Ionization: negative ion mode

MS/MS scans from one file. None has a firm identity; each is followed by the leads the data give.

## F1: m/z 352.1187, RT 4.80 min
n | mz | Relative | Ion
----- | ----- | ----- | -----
1 | 148.0408 | 112 | C8H6NO2-
2 | 175.0770 | 124 | C11H11O2- loss of C9H7NO3
3 | 176.0357 | 467 | C9H6NO3- loss of C11H12O2
4 | 352.1197 | 1000 | precursor
Call: Best ion formula, uncertain: C20H18NO5-.

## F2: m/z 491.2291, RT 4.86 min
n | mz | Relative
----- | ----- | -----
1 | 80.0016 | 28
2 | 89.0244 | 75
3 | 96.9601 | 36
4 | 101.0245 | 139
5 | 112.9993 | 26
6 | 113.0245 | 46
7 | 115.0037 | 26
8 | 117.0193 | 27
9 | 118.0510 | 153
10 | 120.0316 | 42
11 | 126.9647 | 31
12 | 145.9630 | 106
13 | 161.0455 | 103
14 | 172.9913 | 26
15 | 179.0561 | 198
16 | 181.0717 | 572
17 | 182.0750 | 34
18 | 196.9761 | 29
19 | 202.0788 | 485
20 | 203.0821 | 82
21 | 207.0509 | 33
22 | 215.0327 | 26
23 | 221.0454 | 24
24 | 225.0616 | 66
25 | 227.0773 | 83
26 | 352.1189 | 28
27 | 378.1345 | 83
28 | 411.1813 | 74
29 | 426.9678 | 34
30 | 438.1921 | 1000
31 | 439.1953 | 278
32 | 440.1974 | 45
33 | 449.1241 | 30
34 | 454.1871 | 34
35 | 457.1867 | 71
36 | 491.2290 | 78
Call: By mass alone: 161.0455 C6H9O5-, 118.0510 C4H8NO3-, 101.0245 C4H5O3-, 89.0244 C3H5O3-. No confident formula. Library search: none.

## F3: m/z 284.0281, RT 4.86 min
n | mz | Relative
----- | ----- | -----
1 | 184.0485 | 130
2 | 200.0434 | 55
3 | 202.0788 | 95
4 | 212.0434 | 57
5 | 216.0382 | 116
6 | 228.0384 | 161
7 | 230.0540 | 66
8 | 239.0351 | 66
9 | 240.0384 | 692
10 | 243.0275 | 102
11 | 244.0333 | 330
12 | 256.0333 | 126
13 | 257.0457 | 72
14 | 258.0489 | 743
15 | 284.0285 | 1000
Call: The ion is C15H7O6-. The selected precursor is its M+1 isotope peak.

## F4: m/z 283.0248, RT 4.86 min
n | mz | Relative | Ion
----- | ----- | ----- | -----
1 | 183.0452 | 169 | C12H7O2- loss of C3O4
2 | 187.0400 | 44 | 
3 | 199.0401 | 80 | C12H7O3- loss of C3O3
4 | 201.0191 | 36 | 
5 | 202.0788 | 63 | 
6 | 211.0402 | 63 | C13H7O3- loss of C2O3
7 | 215.0350 | 162 | 
8 | 227.0351 | 214 | C13H7O4- loss of C2O2
9 | 229.0507 | 102 | 
10 | 239.0351 | 711 | 
11 | 240.0405 | 19 | 
12 | 242.0223 | 76 | 
13 | 243.0300 | 454 | 
14 | 255.0301 | 181 | 
15 | 257.0457 | 922 | 
16 | 283.0249 | 1000 | precursor
Call: The ion is C15H7O6-. Class: Anthracenes.

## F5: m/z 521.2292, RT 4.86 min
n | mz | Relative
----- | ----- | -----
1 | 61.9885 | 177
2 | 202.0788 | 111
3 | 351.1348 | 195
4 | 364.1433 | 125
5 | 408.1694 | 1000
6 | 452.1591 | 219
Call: Candidate ion formulas, none certain: C29H33N2O7- (100% of fragment height). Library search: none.

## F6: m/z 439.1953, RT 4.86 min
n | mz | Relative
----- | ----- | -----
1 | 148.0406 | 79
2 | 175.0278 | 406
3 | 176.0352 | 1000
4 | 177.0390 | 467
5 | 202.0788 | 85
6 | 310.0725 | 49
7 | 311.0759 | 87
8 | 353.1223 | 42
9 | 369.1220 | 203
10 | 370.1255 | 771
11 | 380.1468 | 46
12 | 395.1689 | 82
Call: Ion C25H28NO6-, likely [M-H]- of C25H29NO6; structure open. The selected precursor is its M+1 isotope peak.

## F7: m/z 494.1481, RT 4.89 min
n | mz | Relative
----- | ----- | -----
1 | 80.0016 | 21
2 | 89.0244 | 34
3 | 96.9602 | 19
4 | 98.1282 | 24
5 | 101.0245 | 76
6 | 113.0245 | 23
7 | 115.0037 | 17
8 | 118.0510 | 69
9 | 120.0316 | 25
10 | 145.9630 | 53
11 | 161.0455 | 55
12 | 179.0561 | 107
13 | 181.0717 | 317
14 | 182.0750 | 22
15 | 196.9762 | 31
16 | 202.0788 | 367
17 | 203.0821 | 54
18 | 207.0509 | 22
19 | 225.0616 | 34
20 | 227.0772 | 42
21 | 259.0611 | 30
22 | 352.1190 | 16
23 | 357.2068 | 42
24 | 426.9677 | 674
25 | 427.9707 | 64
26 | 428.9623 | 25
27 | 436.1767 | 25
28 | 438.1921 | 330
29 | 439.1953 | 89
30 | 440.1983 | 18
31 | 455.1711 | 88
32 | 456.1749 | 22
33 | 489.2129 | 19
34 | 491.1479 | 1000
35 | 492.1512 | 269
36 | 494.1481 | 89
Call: By mass alone: 161.0455 C6H9O5-, 118.0510 C4H8NO3-, 101.0245 C4H5O3-. No confident formula. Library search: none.

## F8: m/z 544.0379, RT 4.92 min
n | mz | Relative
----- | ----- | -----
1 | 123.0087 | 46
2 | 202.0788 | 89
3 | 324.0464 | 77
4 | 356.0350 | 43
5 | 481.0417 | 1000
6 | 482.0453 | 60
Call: Candidate ion formulas, none certain: C15H20N3O15P2- (100% of fragment height). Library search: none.
